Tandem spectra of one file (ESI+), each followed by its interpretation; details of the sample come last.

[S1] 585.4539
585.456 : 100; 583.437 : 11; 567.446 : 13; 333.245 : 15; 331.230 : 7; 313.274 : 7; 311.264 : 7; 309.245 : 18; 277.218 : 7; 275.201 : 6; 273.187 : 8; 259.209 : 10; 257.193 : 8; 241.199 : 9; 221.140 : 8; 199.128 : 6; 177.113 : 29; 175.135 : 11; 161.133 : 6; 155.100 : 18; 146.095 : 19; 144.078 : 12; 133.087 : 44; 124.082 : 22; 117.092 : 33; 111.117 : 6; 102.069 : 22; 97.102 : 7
Neutral losses: H2O to 567.446. Low-mass fragments fit 111.117 C8H15+, 97.102 C7H13+. Eluted at 19.7 min.

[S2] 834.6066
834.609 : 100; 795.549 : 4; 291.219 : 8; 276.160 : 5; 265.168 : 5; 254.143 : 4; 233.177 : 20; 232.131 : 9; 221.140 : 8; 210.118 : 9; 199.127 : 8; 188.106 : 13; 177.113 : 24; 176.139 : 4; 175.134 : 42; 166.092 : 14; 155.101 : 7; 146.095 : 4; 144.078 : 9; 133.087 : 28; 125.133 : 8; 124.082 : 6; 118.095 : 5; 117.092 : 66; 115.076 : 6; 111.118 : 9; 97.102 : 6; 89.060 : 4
Low-mass fragments fit 125.133 C9H17+, 111.118 C8H15+, 97.102 C7H13+, 89.060 C4H9O2+. Eluted at 20.5 min.

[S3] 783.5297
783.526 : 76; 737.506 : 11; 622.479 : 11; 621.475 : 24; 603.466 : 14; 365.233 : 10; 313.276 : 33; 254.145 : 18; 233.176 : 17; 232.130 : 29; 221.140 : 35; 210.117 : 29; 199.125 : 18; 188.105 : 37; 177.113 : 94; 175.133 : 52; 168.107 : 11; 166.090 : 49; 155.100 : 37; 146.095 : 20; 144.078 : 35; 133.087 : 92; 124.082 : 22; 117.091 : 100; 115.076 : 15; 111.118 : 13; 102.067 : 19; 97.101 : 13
Neutral losses: C6H10O5 to 621.475, C6H12O6 to 603.466. Low-mass fragments fit 111.118 C8H15+, 97.101 C7H13+. Eluted at 20.2 min.

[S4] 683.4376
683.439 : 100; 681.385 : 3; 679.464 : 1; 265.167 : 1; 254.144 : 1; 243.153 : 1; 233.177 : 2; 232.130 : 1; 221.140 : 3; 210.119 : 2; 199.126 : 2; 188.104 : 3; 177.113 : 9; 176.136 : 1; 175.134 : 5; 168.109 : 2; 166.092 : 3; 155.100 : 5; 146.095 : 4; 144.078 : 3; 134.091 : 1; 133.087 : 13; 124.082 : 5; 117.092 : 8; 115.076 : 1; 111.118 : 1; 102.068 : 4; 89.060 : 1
Low-mass fragments fit 111.118 C8H15+, 89.060 C4H9O2+. Eluted at 19.6 min.

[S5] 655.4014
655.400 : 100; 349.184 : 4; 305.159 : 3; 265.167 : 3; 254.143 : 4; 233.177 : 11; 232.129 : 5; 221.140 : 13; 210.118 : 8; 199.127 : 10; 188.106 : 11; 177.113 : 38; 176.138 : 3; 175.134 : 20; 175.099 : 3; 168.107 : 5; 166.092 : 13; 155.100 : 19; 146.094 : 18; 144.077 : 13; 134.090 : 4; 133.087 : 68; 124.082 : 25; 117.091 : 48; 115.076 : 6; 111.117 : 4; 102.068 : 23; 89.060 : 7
Low-mass fragments fit 111.117 C8H15+, 89.060 C4H9O2+. Eluted at 19.8 min.

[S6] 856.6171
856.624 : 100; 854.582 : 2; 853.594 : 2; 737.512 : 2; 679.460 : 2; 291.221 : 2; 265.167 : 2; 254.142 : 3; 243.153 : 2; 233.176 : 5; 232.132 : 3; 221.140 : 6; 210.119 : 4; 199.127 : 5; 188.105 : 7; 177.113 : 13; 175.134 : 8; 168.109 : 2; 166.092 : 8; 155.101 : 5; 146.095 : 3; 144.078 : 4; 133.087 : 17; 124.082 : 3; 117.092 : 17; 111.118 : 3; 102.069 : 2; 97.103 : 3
Low-mass fragments fit 111.118 C8H15+, 97.103 C7H13+. Eluted at 20.0 min.

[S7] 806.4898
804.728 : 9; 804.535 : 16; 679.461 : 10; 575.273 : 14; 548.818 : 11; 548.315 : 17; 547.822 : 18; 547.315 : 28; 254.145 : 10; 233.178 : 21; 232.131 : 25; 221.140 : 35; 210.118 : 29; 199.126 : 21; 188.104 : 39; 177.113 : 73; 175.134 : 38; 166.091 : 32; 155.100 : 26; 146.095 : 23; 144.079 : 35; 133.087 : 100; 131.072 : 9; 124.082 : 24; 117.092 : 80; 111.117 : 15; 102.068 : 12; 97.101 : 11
Low-mass fragments fit 111.117 C8H15+, 97.101 C7H13+. Eluted at 20.2 min.

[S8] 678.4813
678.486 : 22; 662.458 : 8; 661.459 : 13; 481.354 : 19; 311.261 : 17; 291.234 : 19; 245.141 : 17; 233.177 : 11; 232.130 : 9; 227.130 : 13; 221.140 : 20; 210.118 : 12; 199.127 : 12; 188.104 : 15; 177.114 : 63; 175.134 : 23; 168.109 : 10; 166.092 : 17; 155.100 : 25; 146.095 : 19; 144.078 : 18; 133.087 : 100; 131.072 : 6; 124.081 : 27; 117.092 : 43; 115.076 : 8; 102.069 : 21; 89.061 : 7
[M+NH4]+ of C35H64O11; best candidate, uncertain: CCCCCCCCCc1ccc(OCCOCCOCCOCCOCCOCCOCCOCCOCCOCCO)cc1. Eluted at 19.7 min.
Annotated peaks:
678.486 = C35H68NO11+ (precursor)
662.458 = C34H64NO11+ (loss of CH4)
661.459 = C35H65O11+ (loss of NH3)
311.261 = C19H35O3+
291.234 = C19H31O2+
245.141 = C12H21O5+
227.130 = C12H19O4+
131.072 = C6H11O3+
117.092 = C6H13O2+
115.076 = C6H11O2+
89.061 = C4H9O2+
Possible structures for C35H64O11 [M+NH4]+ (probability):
CCCCCCCCCc1ccc(OCCOCCOCCOCCOCCOCCOCCOCCOCCOCCO)cc1, p=0.52
CCCCCCCCCc1ccccc1OCCOCCOCCOCCOCCOCCOCCOCCOCCOCCO, p=0.06
other, p=0.42

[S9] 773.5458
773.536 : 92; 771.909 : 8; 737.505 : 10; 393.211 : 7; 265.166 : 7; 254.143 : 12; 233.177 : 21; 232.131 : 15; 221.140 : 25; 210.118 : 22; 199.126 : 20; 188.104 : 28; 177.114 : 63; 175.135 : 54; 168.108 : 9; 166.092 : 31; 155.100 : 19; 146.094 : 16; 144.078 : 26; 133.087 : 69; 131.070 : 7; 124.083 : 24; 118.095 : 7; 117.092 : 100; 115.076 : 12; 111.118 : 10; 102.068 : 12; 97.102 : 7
Low-mass fragments fit 111.118 C8H15+, 97.102 C7H13+. Eluted at 20.5 min.

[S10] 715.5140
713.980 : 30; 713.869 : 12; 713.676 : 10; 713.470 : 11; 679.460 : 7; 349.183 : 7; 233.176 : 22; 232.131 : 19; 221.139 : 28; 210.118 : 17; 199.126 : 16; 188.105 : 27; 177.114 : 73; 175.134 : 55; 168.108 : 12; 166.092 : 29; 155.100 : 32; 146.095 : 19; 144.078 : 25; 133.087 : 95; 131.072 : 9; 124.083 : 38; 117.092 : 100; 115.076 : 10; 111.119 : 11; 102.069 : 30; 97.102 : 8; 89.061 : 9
Low-mass fragments fit 111.119 C8H15+, 97.102 C7H13+, 89.061 C4H9O2+. Eluted at 20.5 min.

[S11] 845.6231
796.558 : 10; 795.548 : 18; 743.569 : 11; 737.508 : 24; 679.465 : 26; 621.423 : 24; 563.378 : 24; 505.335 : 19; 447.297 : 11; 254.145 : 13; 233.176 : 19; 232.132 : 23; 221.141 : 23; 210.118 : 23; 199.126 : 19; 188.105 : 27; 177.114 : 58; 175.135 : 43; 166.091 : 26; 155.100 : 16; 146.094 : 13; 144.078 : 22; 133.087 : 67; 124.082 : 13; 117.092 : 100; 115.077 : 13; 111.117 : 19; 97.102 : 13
Low-mass fragments fit 111.117 C8H15+, 97.102 C7H13+. Eluted at 20.3 min.

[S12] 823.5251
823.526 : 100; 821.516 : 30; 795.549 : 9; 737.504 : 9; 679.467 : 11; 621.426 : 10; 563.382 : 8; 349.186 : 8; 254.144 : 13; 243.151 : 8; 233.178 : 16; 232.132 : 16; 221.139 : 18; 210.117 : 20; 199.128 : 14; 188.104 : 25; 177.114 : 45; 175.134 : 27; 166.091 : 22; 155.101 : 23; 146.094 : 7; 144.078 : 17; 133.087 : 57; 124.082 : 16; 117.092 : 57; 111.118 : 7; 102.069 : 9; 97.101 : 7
Low-mass fragments fit 111.118 C8H15+, 97.101 C7H13+. Eluted at 19.9 min.

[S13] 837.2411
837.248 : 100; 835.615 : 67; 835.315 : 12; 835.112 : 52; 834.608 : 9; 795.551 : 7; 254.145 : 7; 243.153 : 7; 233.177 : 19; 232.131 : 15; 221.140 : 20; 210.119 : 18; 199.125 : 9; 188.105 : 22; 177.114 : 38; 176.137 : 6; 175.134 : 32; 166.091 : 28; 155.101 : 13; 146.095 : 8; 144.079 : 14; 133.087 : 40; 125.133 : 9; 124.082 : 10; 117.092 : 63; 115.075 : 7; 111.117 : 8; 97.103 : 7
Low-mass fragments fit 125.133 C9H17+, 111.117 C8H15+, 97.103 C7H13+. Eluted at 20.4 min.

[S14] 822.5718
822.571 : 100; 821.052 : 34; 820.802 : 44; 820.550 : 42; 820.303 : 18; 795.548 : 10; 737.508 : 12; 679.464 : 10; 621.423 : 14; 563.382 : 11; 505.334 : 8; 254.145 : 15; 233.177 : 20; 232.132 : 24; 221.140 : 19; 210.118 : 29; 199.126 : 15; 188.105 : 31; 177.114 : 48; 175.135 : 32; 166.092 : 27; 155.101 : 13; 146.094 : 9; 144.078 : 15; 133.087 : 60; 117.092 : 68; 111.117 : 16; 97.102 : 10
Low-mass fragments fit 111.117 C8H15+, 97.102 C7H13+. Eluted at 20.6 min.

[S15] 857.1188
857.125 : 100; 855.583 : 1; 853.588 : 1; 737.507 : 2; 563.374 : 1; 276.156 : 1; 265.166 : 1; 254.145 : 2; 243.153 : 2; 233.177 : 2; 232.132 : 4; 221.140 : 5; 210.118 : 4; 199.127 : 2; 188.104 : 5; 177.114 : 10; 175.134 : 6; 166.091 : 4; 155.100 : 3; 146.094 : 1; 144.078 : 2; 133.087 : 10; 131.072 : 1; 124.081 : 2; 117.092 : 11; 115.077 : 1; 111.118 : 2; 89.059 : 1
Low-mass fragments fit 111.118 C8H15+, 89.059 C4H9O2+. Eluted at 20.4 min.

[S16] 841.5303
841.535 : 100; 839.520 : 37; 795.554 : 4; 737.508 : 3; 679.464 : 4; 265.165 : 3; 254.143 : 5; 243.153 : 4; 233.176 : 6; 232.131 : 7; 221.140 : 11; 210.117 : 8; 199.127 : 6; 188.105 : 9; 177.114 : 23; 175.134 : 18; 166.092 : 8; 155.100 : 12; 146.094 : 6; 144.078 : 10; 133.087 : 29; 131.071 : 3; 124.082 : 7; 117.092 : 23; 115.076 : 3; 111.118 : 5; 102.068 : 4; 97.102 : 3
Low-mass fragments fit 111.118 C8H15+, 97.102 C7H13+. Eluted at 19.8 min.

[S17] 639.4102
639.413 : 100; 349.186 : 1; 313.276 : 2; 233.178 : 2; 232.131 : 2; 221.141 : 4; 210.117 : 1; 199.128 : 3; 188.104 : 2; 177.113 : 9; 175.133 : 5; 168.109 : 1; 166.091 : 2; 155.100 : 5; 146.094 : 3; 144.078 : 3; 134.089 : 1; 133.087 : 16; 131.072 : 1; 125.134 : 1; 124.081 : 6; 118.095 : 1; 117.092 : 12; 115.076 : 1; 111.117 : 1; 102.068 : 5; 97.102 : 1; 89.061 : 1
Low-mass fragments fit 125.134 C9H17+, 111.117 C8H15+, 97.102 C7H13+, 89.061 C4H9O2+. Eluted at 19.8 min.

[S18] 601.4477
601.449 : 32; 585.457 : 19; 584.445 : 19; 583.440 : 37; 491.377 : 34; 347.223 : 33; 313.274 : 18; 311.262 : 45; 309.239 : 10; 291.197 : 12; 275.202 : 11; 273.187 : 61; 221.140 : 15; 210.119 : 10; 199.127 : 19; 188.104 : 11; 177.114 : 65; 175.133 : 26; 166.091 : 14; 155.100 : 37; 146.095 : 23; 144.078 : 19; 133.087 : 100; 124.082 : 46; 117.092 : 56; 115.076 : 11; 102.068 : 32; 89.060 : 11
Neutral losses: H2O to 583.440. Low-mass fragments fit 89.060 C4H9O2+. Eluted at 19.6 min.

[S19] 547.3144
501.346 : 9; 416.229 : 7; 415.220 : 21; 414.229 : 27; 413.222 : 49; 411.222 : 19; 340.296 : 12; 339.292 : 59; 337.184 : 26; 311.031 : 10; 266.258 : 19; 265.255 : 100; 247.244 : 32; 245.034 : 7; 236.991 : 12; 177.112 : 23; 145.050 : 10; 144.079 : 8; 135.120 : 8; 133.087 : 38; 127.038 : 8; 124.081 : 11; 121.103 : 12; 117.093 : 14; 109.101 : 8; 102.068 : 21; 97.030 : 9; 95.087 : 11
Low-mass fragments fit 135.120 C10H15+, 121.103 C9H13+, 95.087 C7H11+. Eluted at 20.0 min.

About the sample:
Species: Nostoc calcicola
Instrument: impact
Preparation in this study: Cyanobacterial extracts fractionated by activity-guided chromatography; bioactive fractions analysed by LC-HRMS/MS (Bruker impact QTOF) and GNPS dereplication.
Sample metadata: fraction: BB3
Dataset: Fractionation of strain 142 and 5
MassIVE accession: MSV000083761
